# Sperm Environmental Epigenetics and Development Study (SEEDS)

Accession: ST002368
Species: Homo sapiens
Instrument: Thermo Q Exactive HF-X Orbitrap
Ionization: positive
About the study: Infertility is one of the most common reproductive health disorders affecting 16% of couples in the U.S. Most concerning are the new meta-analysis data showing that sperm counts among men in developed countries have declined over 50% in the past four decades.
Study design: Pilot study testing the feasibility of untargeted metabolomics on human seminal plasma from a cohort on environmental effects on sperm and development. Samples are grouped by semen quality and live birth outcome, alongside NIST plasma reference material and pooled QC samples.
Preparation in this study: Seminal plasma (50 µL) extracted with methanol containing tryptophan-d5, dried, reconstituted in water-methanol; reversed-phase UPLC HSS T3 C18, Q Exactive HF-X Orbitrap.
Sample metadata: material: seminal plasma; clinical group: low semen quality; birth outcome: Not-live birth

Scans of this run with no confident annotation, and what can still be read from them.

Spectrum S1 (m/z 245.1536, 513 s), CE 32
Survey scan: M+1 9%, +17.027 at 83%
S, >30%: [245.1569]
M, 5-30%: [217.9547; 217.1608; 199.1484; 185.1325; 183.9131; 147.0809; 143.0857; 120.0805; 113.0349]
Mass differences fit CH2O2 to 199.1484, C2H4O2 to 185.1325. Low-mass fragments fit 143.0857 C11H11+.

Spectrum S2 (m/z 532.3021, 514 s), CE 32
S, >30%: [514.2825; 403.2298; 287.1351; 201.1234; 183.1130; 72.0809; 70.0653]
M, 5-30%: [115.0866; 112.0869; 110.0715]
Likely formula C28H41N3O7 ([M+H]+, ion C28H42N3O7+). This scan alone may not settle the call. The spectrum may be mixed.
Chance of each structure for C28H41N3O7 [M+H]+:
  CCC=CCC(O)C=CC1OC(C(O)CC=CCC=CCCC(=O)NC(Cc2cnc[nH]2)C(=O)O)CC1O (in silico): 0.11
  not listed: 0.89

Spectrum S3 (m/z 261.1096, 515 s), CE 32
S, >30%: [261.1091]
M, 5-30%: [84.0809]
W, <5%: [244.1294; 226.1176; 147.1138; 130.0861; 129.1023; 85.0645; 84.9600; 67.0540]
Formula candidates: C11H13N6O2+ (score 0.58, explains 49%). Under C11H13N6O2+: main product ions: 84.0809 C5H10N+, 67.0540 C5H7+. The spectrum may be mixed.
